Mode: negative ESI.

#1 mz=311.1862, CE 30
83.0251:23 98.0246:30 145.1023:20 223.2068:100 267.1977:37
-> C17H27O5-; most likely C17H28O5 as [M-H]-. No structure assigned. This scan alone may not settle the call. (p = 0.82) The spectrum may be mixed. Retention 21.6 min.
Assigned peaks: 223.2068 = C15H27O- loss of C2O4; 145.1023 = C11H13-
Ranked candidates for C17H28O5 [M-H]-: COC(C)(C)CCCC(C)CC=C(C(=O)O)C(C)=CC(=O)O: 0.40; 5-oxo-2-(1-oxododecan-2-yl)oxolane-2-carboxylic acid, CCCCCCCCCCC(C=O)C1(C(=O)O)CCC(=O)O1: 0.08; something else: 0.52

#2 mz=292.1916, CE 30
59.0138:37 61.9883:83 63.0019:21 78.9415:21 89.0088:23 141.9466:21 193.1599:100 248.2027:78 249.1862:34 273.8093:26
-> The ion is C17H26NO3-. This scan alone may not settle the call. (p = 0.94). Retention 21.6 min.
Assigned peaks: 249.1862 = C16H25O2- loss of HNCO; 248.2027 = C16H26NO- loss of CO2; 193.1599 = C13H21O- loss of C4H5NO2; 59.0138 = C2H3O2-

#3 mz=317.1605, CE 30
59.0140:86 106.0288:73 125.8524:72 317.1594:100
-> Ion formula probably C15H25O7-. This scan alone may not settle the call. Retention 21.6 min.

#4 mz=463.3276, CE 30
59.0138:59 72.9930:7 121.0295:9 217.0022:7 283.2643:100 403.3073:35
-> Ion formula probably C24H47O8-. This scan alone may not settle the call. (p = 0.71). Retention 21.7 min.
Assigned peaks: 403.3073 = C22H43O6- loss of C2H4O2; 283.2643 = C18H35O2-; 121.0295 = C7H5O2-; 72.9930 = C2HO3-; 59.0138 = C2H3O2-

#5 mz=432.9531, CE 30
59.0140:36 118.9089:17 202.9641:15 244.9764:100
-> Likely inorganic or metal-containing ion. (p = 0.80). Retention 21.7 min.

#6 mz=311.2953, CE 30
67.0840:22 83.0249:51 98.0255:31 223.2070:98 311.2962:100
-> The ion is C20H39O2-. The spectrum may be mixed. Retention 21.7 min.

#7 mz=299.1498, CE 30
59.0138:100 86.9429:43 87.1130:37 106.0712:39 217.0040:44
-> Ion formula probably C15H23O6-. This scan alone may not settle the call. The spectrum may be mixed. Retention 21.7 min.

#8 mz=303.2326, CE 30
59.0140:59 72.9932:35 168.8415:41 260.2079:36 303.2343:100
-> Ion formula probably C20H31O2-. The spectrum may be mixed. Retention 21.7 min.

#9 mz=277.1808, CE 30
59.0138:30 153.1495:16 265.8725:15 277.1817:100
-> Ion formula probably C17H25O3-. Retention 21.7 min.

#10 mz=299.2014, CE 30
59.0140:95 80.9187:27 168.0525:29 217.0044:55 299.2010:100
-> The ion is C20H27O2-. This scan alone may not settle the call. The spectrum may be mixed. Retention 21.7 min.

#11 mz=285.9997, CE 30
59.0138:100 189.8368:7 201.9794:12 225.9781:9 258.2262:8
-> Candidate ion formulas, none certain: C6H10ClN3O6P-, score 0.16; C7H10Cl2N3O5-, score 0.10. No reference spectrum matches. Retention 21.7 min.

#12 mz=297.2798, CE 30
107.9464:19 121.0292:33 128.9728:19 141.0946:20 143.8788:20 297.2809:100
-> Ion formula probably C19H37O2-. This scan alone may not settle the call. The spectrum may be mixed. Retention 21.7 min.

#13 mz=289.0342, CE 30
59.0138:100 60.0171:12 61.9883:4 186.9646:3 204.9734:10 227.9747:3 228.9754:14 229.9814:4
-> Candidate ion formulas, none certain: C14H9O7-, score 0.16; C9H10ClN4O5-, score 0.11. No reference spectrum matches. The spectrum may be mixed. Retention 21.7 min.

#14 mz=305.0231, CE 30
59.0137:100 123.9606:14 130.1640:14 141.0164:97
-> Probably not a sample metabolite as such: salt cluster ion, C8H12O8Na3-. This scan alone may not settle the call. (p = 0.95). Retention 21.7 min.

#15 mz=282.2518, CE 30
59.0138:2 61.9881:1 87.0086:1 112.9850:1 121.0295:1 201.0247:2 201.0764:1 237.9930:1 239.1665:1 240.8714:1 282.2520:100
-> No confident formula. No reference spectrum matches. Retention 21.7 min.

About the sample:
Organism: Caenorhabditis elegans
Acquired on: Thermo Orbitrap ID-X Tribrid
Preparation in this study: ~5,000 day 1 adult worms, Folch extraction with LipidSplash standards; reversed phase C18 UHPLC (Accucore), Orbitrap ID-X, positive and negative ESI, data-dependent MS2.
Sample: material: whole worms (day 1 adults); method: negative mode lipidomics, C18; medium: NGM plates with OP50, 51 mM NaCl; genotype: wild type; time: day 1 adult
Dataset: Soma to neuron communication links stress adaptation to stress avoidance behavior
